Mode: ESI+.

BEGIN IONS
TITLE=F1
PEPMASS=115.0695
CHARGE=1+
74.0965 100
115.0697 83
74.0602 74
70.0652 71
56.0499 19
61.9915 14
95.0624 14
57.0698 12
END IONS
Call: Ion formula C4H8N3O+; adduct and structure open. The selected precursor is its M+1 isotope peak. Observed at 32.6 min. Collision energy 53.

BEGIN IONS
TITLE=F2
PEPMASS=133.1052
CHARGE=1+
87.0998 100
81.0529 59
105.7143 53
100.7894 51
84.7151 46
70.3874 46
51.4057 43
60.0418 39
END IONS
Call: Best ion formula, uncertain: C6H14NO2+. The selected precursor is its M+1 isotope peak. Observed at 32.6 min. Collision energy 53.

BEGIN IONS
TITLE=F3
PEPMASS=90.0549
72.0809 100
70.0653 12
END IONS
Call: Ion formula C3H8NO2+; adduct and structure open. Much of the strong signal is not assigned to this ion. The spectrum may be mixed. Observed at 32.6 min. Collision energy 53.

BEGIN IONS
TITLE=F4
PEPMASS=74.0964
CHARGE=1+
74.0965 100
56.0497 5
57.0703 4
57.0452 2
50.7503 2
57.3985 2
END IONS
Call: Ion formula C4H12N+; adduct and structure open. Observed at 32.6 min. Collision energy 53.

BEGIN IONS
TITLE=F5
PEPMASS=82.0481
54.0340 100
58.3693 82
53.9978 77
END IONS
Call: Ion formula C4H5N2+; adduct and structure open. The selected precursor is its M+1 isotope peak. Observed at 32.6 min. Collision energy 53.

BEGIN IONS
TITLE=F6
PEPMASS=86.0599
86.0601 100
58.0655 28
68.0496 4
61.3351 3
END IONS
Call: Ion C4H8NO+, likely [M+H]+ of C4H7NO; structure open. Confidence 0.89. Observed at 32.6 min. Collision energy 53.
Annotated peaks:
58.0655 C3H8N+
68.0496 C4H6N+
86.0601 precursor

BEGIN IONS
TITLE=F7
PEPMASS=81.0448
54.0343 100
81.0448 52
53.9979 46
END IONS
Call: Ion C4H5N2+, likely [M+H]+ of C4H4N2; structure open. Confidence 0.88. Observed at 32.8 min. Collision energy 53.
Annotated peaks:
54.0343 C3H4N+
81.0448 precursor
Chance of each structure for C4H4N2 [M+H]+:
Pyrimidine, c1cncnc1, p=0.29
Pyridazine, c1ccnnc1, p=0.07
Pyrazine, c1cnccn1, p=0.07
other, p=0.57

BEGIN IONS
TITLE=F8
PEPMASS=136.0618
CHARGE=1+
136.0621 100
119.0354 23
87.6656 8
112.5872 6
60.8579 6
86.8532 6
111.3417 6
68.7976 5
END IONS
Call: Ion formula C5H6N5+; adduct and structure open. A better scan would help confirm this. Observed at 32.8 min. Collision energy 53.

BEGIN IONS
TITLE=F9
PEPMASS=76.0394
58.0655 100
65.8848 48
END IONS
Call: Best ion formula, uncertain: C2H6NO2+. A better scan would help confirm this. Much of the strong signal is not assigned to this ion. Observed at 32.8 min. Collision energy 53.

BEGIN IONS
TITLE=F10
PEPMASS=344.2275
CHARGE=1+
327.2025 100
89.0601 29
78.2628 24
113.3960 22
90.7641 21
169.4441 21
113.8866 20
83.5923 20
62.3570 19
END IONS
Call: Tentatively heptaethylene glycol, OCCOCCOCCOCCOCCOCCOCCO or a related isomer (C14H30O8, [M+NH4]+). Much of the strong signal is not assigned to this ion. Observed at 32.8 min. Collision energy 53.

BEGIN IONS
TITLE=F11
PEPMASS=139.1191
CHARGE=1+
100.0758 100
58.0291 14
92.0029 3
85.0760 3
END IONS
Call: No annotation. Observed at 32.8 min. Collision energy 53.

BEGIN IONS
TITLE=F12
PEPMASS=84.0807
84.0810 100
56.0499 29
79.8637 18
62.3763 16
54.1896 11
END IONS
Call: Ion formula C5H10N+; adduct and structure open. A better scan would help confirm this. The spectrum may be mixed. Observed at 32.8 min. Collision energy 53.

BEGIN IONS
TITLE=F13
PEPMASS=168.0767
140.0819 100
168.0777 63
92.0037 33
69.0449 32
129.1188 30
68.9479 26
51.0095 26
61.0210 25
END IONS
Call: Ion formula C7H10N3O2+; adduct and structure open. A better scan would help confirm this. Confidence 0.95. Observed at 32.9 min. Collision energy 53.
Annotated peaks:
51.0095 C3HN+•
69.0449 C3H5N2+
140.0819 C6H10N3O+
168.0777 precursor

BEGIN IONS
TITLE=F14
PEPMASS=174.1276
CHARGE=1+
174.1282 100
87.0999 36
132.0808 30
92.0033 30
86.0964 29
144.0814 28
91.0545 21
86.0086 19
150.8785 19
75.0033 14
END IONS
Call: Ion formula C12H16N+; adduct and structure open. Observed at 32.9 min. Collision energy 53.

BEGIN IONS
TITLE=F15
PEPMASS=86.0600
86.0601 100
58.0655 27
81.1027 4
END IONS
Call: Ion formula C4H8NO+; adduct and structure open. A better scan would help confirm this. Confidence 0.97. Observed at 33.0 min. Collision energy 53.
Annotated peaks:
58.0655 C3H8N+
86.0601 precursor

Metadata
Source: Mus musculus
Mass spectrometer: Thermo Q Exactive Orbitrap
Preparation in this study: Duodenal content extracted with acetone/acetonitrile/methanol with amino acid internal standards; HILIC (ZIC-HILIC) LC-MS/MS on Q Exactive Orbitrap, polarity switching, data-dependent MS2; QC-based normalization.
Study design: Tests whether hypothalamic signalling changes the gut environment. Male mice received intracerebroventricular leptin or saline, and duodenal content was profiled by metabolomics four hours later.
Time: 4 h after injection
Dose: 3 µg per mouse
Treatment: intracerebroventricular leptin
Material: duodenum intestinal content
Project: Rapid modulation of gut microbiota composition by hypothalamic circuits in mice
